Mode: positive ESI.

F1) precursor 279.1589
95.085;5% C7H11+,109.101;3%,123.117;2%,149.023;100% C8H5O3+,260.862;6%,261.221;2%,279.158;5% C16H23O4+ precursor
Result: Tentatively Dibutyl phthalate, CCCCOC(=O)c1ccccc1C(=O)OCCCC or a related isomer (C16H22O4, [M+H]+). Class: Benzene and substituted derivatives. (p = 0.52). It comes off at 236 s.
Candidates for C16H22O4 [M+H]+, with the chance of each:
  Dibutyl phthalate, CCCCOC(=O)c1ccccc1C(=O)OCCCC: 52%
  Diisobutyl phthalate, CC(C)COC(=O)c1ccccc1C(=O)OCC(C)C: 7%
  MEHP, CCCCC(CC)COC(=O)c1ccccc1C(=O)O: 5%
  not listed: 36%

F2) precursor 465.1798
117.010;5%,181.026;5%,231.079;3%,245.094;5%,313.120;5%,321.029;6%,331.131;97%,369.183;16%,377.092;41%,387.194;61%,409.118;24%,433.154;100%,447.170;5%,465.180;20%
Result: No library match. Ranked ion formulas (unconfirmed): C20H35O8P2+, score 0.76. If right, neutral C20H34O8P2, [M+H]+. Under C20H35O8P2+: assigned ions: 447.170 C20H33O7P2+, 433.154 C19H31O7P2+, 409.118 C16H27O8P2+, 377.092 C15H23O7P2+, 369.183 C19H30O5P+, 321.029 C11H15O7P2+, 313.120 C15H22O5P+, 245.094 C11H18O4P+, 181.026 C5H10O5P+. Mass differences fit CH4O to 433.154, C4H8 to 409.118. It comes off at 239 s.

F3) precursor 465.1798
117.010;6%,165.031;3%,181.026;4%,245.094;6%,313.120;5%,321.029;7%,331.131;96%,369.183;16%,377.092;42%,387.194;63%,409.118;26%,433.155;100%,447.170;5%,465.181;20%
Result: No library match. Ranked ion formulas (unconfirmed): C20H35O8P2+, score 0.74. If right, neutral C20H34O8P2, [M+H]+. Under C20H35O8P2+: assigned ions: 447.170 C20H33O7P2+, 433.155 C19H31O7P2+, 409.118 C16H27O8P2+, 377.092 C15H23O7P2+, 369.183 C19H30O5P+, 321.029 C11H15O7P2+, 313.120 C15H22O5P+, 245.094 C11H18O4P+, 181.026 C5H10O5P+. Mass differences fit CH4O to 433.155, C4H8 to 409.118. It comes off at 261 s.

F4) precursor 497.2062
97.005;18% CH6O3P+,101.060;3%,149.036;6% C5H10O3P+,167.047;8% C5H12O4P+,189.031;20% C7H10O4P+,197.058;53% C6H14O5P+,241.063;13% C11H14O4P+,245.094;100% C11H18O4P+,301.156;37% C15H26O4P+,391.107;6%,401.209;56% C20H34O6P+ (loss of CH5O3P),419.220;17%,440.132;4%,447.170;12% C20H33O7P2+ (loss of CH6O2)
Result: Ion formula probably C21H39O9P2+. (p = 0.51). It comes off at 259 s.

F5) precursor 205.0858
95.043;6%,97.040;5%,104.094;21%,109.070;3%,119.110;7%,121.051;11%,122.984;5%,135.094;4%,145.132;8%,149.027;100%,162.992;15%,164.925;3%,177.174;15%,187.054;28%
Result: Composition C12H13O3+; not identified further. This scan alone may not settle the call. Much of the strong signal is not assigned to this ion. It comes off at 227 s.

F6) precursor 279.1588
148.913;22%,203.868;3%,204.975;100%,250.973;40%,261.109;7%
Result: Ion formula probably C16H23O4+. Much of the strong signal is not assigned to this ion. It comes off at 282 s.

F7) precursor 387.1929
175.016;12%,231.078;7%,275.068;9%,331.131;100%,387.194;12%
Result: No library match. Ranked ion formulas (unconfirmed): C19H32O6P+, score 0.45. Mass differences fit C4H8 to 331.131. It comes off at 244 s.

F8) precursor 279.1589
96.081;8%,123.117;3%,149.023;100% C8H5O3+,165.978;11%,180.904;3%,260.859;6%,279.155;5%
Result: C16H23O4+; most likely C16H22O4 as [M+H]+. No structure assigned. Class: Benzene and substituted derivatives. (p = 0.85). It comes off at 224 s.
Candidates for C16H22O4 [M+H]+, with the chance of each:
  Dibutyl phthalate, CCCCOC(=O)c1ccccc1C(=O)OCCCC: 30%
  MEHP, CCCCC(CC)COC(=O)c1ccccc1C(=O)O: 11%
  Diisobutyl phthalate, CC(C)COC(=O)c1ccccc1C(=O)OCC(C)C: 10%
  Octyl hydrogen phthalate, CCCCCCCCOC(=O)c1ccccc1C(=O)O: 6%
  not listed: 43%

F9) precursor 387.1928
175.016;12% C8H8KO2+,231.078;8% C12H16KO2+,275.069;9% C13H16KO4+,331.131;100% C17H24KO4+ (loss of C4H8),387.194;11% C21H32KO4+ precursor
Result: Ion formula probably C21H32KO4+. Another ion of the same compound would help confirm this. (p = 0.52). It comes off at 253 s.

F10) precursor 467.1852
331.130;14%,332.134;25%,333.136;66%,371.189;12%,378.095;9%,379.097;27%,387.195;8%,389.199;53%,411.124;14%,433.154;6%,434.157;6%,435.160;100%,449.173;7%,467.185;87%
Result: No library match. Formula: undetermined. Mass differences fit CH4O to 435.160, C4H8 to 411.124. It comes off at 268 s.

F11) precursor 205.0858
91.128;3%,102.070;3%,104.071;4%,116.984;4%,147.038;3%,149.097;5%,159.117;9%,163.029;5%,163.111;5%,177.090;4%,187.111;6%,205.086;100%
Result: Composition C12H13O3+; not identified further. This scan alone may not settle the call. It comes off at 226 s.

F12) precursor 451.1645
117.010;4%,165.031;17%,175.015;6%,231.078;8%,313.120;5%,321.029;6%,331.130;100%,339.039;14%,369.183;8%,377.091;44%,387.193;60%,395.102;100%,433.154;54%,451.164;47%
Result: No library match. Ranked ion formulas (unconfirmed): C19H33O8P2+, score 0.54. If right, neutral C19H32O8P2, [M+H]+. Under C19H33O8P2+: peaks explained: 433.154 C19H31O7P2+, 395.102 C15H25O8P2+, 377.091 C15H23O7P2+, 369.183 C19H30O5P+, 339.039 C11H17O8P2+, 321.029 C11H15O7P2+, 313.120 C15H22O5P+, 231.078 C10H16O4P+, 175.015 C6H8O4P+, 165.031 C5H10O4P+. Mass differences fit H2O to 433.154, C4H8 to 395.102. It comes off at 221 s.

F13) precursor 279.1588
95.085;3%,149.023;100% C8H5O3+,165.073;2%,195.080;5% C14H11O+ (loss of C2H12O3),223.076;23%,251.070;11%,279.160;4% C16H23O4+ precursor
Result: C16H23O4+; most likely C16H22O4 as [M+H]+. No structure assigned. Class: Benzene and substituted derivatives. (p = 0.95). It comes off at 273 s.
Candidates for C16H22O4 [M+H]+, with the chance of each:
  Dibutyl phthalate, CCCCOC(=O)c1ccccc1C(=O)OCCCC: 30%
  Diisobutyl phthalate, CC(C)COC(=O)c1ccccc1C(=O)OCC(C)C: 7%
  MEHP, CCCCC(CC)COC(=O)c1ccccc1C(=O)O: 5%
  not listed: 58%

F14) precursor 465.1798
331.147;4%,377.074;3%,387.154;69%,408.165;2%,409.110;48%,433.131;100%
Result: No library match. Ranked ion formulas (unconfirmed): C21H29N4O6S+, score 0.16. It comes off at 261 s.

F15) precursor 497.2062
97.005;17% CH6O3P+,101.060;3%,149.036;6% C5H10O3P+,167.047;9% C5H12O4P+,189.031;20% C7H10O4P+,197.057;53% C6H14O5P+,241.063;14% C11H14O4P+,245.094;100% C11H18O4P+,301.156;38% C15H26O4P+,391.107;6%,401.209;57% C20H34O6P+ (loss of CH5O3P),409.118;4% C16H27O8P2+ (loss of C5H12O),419.219;17%,447.170;13% C20H33O7P2+ (loss of CH6O2)
Result: Ion formula probably C21H39O9P2+. (p = 0.51). It comes off at 250 s.

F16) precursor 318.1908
99.044;66% C5H7O2+,113.060;100% C6H9O2+,124.100;24%,155.061;37%,164.928;29%,191.018;29%,191.208;24%,198.211;20%,209.189;22% C14H25O+,209.927;23%,212.798;20%,221.153;21% C14H21O2+ (loss of CH7NO4)
Result: Ion formula probably C15H28NO6+. (p = 0.76). It comes off at 227 s.

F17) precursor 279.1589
149.023;100% C8H5O3+,260.861;4%,279.157;4% C16H23O4+ precursor
Result: Tentatively Dibutyl phthalate, CCCCOC(=O)c1ccccc1C(=O)OCCCC or a related isomer (C16H22O4, [M+H]+). Class: Benzene and substituted derivatives. (p = 0.52). It comes off at 255 s.
Candidates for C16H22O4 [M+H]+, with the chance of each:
  Dibutyl phthalate, CCCCOC(=O)c1ccccc1C(=O)OCCCC: 52%
  Diisobutyl phthalate, CC(C)COC(=O)c1ccccc1C(=O)OCC(C)C: 7%
  MEHP, CCCCC(CC)COC(=O)c1ccccc1C(=O)O: 5%
  not listed: 36%

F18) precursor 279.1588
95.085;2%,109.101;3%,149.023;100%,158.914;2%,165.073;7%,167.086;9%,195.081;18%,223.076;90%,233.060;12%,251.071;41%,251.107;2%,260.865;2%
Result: C16H23O4+; most likely C16H22O4 as [M+H]+. No structure assigned. It comes off at 282 s.

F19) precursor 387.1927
175.016;11%,231.078;8%,275.068;8%,331.131;100% C18H15N6O+ (loss of C4H8),387.193;12% C22H23N6O+ precursor
Result: Ion formula probably C22H23N6O+. Possibly formed in the source. (p = 0.64). It comes off at 281 s.

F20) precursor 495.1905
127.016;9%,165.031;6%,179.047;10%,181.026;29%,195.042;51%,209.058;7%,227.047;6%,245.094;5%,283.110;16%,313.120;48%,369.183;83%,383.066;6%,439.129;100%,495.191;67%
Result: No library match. Ranked ion formulas (unconfirmed): C21H37O9P2+, score 0.82. If right, neutral C21H36O9P2, [M+H]+. Under C21H37O9P2+: fragment formulas: 439.129 C17H29O9P2+, 383.066 C13H21O9P2+, 369.183 C19H30O5P+, 313.120 C15H22O5P+, 283.110 C14H20O4P+, 245.094 C11H18O4P+, 227.047 C10H12O4P+, 209.058 C7H14O5P+, 195.042 C6H12O5P+, 181.026 C5H10O5P+, 179.047 C6H12O4P+, 165.031 C5H10O4P+, 127.016 C2H8O4P+. Mass differences fit C4H8 to 439.129. It comes off at 264 s.

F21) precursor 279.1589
109.101;2%,149.023;100% C8H5O3+,223.073;2%,260.861;2%,261.220;3%
Result: Tentatively Dibutyl phthalate, CCCCOC(=O)c1ccccc1C(=O)OCCCC or a related isomer (C16H22O4, [M+H]+). Class: Benzene and substituted derivatives. (p = 0.52). It comes off at 265 s.
Candidates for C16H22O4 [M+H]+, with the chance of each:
  Dibutyl phthalate, CCCCOC(=O)c1ccccc1C(=O)OCCCC: 52%
  Diisobutyl phthalate, CC(C)COC(=O)c1ccccc1C(=O)OCC(C)C: 7%
  MEHP, CCCCC(CC)COC(=O)c1ccccc1C(=O)O: 5%
  not listed: 36%

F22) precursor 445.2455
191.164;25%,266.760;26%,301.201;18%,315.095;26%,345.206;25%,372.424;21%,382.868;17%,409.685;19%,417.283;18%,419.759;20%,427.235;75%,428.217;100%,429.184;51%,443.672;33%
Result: Ion formula probably C24H29N8O+. Much of the strong signal is not assigned to this ion. It comes off at 282 s.

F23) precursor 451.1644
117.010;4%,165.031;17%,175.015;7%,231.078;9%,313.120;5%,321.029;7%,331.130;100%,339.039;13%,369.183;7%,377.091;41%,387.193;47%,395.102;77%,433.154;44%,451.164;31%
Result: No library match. Ranked ion formulas (unconfirmed): C19H33O8P2+, score 0.54. If right, neutral C19H32O8P2, [M+H]+. Under C19H33O8P2+: fragment formulas: 433.154 C19H31O7P2+, 395.102 C15H25O8P2+, 377.091 C15H23O7P2+, 369.183 C19H30O5P+, 339.039 C11H17O8P2+, 321.029 C11H15O7P2+, 313.120 C15H22O5P+, 231.078 C10H16O4P+, 175.015 C6H8O4P+, 165.031 C5H10O4P+. Mass differences fit H2O to 433.154, C4H8 to 395.102. It comes off at 233 s.

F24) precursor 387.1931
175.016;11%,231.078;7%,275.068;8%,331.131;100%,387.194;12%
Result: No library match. Ranked ion formulas (unconfirmed): C19H32O6P+, score 0.20. Mass differences fit C4H8 to 331.131. It comes off at 262 s.

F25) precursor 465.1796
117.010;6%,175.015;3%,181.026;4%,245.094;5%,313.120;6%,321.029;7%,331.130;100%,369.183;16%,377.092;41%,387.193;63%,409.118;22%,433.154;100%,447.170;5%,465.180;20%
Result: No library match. Ranked ion formulas (unconfirmed): C20H35O8P2+, score 0.81. If right, neutral C20H34O8P2, [M+H]+. Under C20H35O8P2+: main product ions: 447.170 C20H33O7P2+, 433.154 C19H31O7P2+, 409.118 C16H27O8P2+, 377.092 C15H23O7P2+, 369.183 C19H30O5P+, 321.029 C11H15O7P2+, 313.120 C15H22O5P+, 245.094 C11H18O4P+, 181.026 C5H10O5P+. Mass differences fit CH4O to 433.154, C4H8 to 409.118. It comes off at 252 s.

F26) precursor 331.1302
101.060;6% C5H9O2+,175.015;62% C6H8O4P+,181.026;2%,227.047;5% C10H12O4P+,231.078;19% C10H16O4P+,275.068;18% C11H16O6P+ (loss of C4H8),331.130;100% C15H24O6P+ precursor
Result: Ion formula probably C15H24O6P+. (p = 0.50). It comes off at 275 s.
Candidates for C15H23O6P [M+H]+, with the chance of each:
  CCCCOP(=O)(OCC1(CO)COC1)Oc1ccccc1 (in silico): 15%
  not listed: 85%

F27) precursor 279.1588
149.023;100% C8H5O3+,260.862;4%,279.156;3%
Result: C16H23O4+; most likely C16H22O4 as [M+H]+. No structure assigned. Class: Benzene and substituted derivatives. (p = 0.86). It comes off at 244 s.
Candidates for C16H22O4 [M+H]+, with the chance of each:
  Dibutyl phthalate, CCCCOC(=O)c1ccccc1C(=O)OCCCC: 32%
  Diisobutyl phthalate, CC(C)COC(=O)c1ccccc1C(=O)OCC(C)C: 8%
  Octyl hydrogen phthalate, CCCCCCCCOC(=O)c1ccccc1C(=O)O: 6%
  not listed: 54%

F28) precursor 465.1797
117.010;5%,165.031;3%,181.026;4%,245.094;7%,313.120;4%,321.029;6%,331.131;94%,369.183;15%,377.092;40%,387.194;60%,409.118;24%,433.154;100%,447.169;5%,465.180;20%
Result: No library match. Ranked ion formulas (unconfirmed): C20H35O8P2+, score 0.80. If right, neutral C20H34O8P2, [M+H]+. Under C20H35O8P2+: peaks explained: 447.169 C20H33O7P2+, 433.154 C19H31O7P2+, 409.118 C16H27O8P2+, 377.092 C15H23O7P2+, 369.183 C19H30O5P+, 321.029 C11H15O7P2+, 313.120 C15H22O5P+, 245.094 C11H18O4P+, 181.026 C5H10O5P+. Mass differences fit CH4O to 433.154, C4H8 to 409.118. It comes off at 229 s.

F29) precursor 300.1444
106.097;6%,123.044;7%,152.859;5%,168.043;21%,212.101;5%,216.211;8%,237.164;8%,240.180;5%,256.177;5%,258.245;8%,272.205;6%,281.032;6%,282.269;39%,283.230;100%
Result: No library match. Formula: undetermined. Low-mass fragments fit 123.044 C7H7O2+, 106.097 C3H12N3O+. It comes off at 221 s.

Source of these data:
Organism: Homo sapiens
MS platform: LTQ Velos ETD
Clinical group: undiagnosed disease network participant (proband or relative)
Method: LC-MS/MS lipidomics positive mode
Material: blood plasma
Project: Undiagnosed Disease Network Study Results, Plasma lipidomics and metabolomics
